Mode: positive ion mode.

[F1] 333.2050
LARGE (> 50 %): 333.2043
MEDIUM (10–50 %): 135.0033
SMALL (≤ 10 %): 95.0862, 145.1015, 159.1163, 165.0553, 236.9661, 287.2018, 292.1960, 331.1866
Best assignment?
Best ion formula, uncertain: C18H30NaO4+. This scan alone may not settle the call. RT = 9.1 min

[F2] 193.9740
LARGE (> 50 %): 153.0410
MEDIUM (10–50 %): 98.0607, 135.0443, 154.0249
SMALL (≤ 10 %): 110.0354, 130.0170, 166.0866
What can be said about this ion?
Formula: undetermined. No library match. RT = 9.4 min

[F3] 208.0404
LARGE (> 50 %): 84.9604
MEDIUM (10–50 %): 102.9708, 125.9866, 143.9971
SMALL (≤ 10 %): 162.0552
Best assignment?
Likely calcium adduct ion: CaC7H10N3O2+. (p = 0.80). RT = 9.4 min

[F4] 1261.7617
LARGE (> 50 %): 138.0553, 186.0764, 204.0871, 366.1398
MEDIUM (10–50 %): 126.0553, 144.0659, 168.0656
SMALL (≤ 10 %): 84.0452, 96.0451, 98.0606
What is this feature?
Low-mass fragments fit 168.0656 C8H10NO3+, 144.0659 C6H10NO3+, 138.0553 C7H8NO2+, 126.0553 C6H8NO2+, 98.0606 C5H8NO+, 96.0451 C5H6NO+. Formula: undetermined. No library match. RT = 9.5 min

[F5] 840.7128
LARGE (> 50 %): 85.1018 [C6H13+]
MEDIUM (10–50 %): 83.0862 [C6H11+], 97.1017 [C7H13+], 99.1174 [C7H15+], 111.1172 [C8H15+], 117.0914 [C6H13O2+], 283.3006 [C19H39O+], 341.3413 [C22H45O2+]
SMALL (≤ 10 %): 125.1327 [C9H17+], 141.1639 [C10H21+]
What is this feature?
Likely formula C46H94O11 ([M+NH4]+, ion C46H98NO11+). (p = 0.88). RT = 9.5 min.
Possible structures for C46H94O11 [M+NH4]+ (probability): CCCCCCCCCCCCCCCCOCC(C)OCC(C)OCC(C)OCC(C)OCC(C)OCC(C)OCC(C)OCC(C)OCC(C)OCC(C)O (in silico): 20%; not listed: 80%

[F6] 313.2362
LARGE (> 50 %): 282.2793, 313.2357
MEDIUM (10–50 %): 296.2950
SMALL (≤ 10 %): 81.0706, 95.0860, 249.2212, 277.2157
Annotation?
Best ion formula, uncertain: C16H34NaO4+. Another ion of the same compound would help confirm this. Much of the strong signal is not assigned to this ion. RT = 9.3 min

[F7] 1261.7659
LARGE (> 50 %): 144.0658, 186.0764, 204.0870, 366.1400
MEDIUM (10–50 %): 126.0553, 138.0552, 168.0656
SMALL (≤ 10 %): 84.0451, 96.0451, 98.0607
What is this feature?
Low-mass fragments fit 168.0656 C8H10NO3+, 144.0658 C6H10NO3+, 138.0552 C7H8NO2+, 126.0553 C6H8NO2+, 98.0607 C5H8NO+, 96.0451 C5H6NO+, 84.0451 C4H6NO+. Formula: undetermined. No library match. RT = 9.5 min

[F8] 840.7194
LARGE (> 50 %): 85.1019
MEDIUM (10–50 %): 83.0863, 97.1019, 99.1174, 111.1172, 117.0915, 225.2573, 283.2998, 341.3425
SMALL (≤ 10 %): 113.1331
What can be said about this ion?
Low-mass fragments fit 117.0915 C6H13O2+, 113.1331 C8H17+, 111.1172 C8H15+, 99.1174 C7H15+, 97.1019 C7H13+, 85.1019 C6H13+, 83.0863 C6H11+. Formula: undetermined. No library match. RT = 9.4 min

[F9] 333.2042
LARGE (> 50 %): 333.2037 [precursor]
MEDIUM (10–50 %): 135.0036, 315.1941 [C18H28NaO3+ (H2O lost)]
SMALL (≤ 10 %): 75.9707, 81.0701 [C6H9+], 95.0863 [C7H11+], 99.0817, 209.7793
What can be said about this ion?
Best ion formula, uncertain: C18H30NaO4+. (p = 0.72). RT = 9.3 min.
Possible structures for C18H30O4 [M+Na]+ (probability): CC(C)=CCCC(C)=CCC1CC(O)C(CC(C)O)C(=O)O1: 7%; not listed: 93%

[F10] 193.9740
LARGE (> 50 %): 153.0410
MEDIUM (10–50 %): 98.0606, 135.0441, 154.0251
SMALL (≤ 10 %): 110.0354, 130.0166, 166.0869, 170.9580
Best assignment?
Formula: undetermined. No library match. RT = 9.2 min

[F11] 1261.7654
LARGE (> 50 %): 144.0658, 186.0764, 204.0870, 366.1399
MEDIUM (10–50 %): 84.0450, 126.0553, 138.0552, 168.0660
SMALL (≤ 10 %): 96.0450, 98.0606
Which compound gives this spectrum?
Low-mass fragments fit 168.0660 C8H10NO3+, 144.0658 C6H10NO3+, 138.0552 C7H8NO2+, 126.0553 C6H8NO2+, 98.0606 C5H8NO+, 96.0450 C5H6NO+, 84.0450 C4H6NO+. Formula: undetermined. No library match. RT = 9.4 min

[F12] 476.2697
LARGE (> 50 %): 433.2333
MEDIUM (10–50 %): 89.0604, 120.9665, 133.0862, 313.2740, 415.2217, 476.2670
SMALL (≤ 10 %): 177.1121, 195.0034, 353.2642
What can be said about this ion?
Low-mass fragments fit 133.0862 C6H13O3+, 89.0604 C4H9O2+. Formula: undetermined. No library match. RT = 9.2 min

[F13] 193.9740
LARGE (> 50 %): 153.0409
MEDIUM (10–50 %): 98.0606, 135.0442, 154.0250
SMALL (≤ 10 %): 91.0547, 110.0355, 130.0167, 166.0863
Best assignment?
Formula: undetermined. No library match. RT = 9.2 min

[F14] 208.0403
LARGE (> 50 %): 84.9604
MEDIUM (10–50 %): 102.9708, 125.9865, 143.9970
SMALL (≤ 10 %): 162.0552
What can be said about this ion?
Likely calcium adduct ion: CaC7H10N3O2+. (p = 0.80). RT = 9.2 min

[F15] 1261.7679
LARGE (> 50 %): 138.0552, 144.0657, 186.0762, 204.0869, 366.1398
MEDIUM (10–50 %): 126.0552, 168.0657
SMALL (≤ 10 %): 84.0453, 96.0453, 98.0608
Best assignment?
Low-mass fragments fit 168.0657 C8H10NO3+, 144.0657 C6H10NO3+, 138.0552 C7H8NO2+, 126.0552 C6H8NO2+, 98.0608 C5H8NO+. Formula: undetermined. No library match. RT = 9.4 min

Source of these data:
Sample origin: Mus musculus
Acquired on: Q Exactive
Study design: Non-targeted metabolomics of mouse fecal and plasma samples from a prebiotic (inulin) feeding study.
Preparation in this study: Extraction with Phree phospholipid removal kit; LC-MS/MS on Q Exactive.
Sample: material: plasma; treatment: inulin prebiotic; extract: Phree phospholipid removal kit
Dataset: Plasma and Fecal Samples
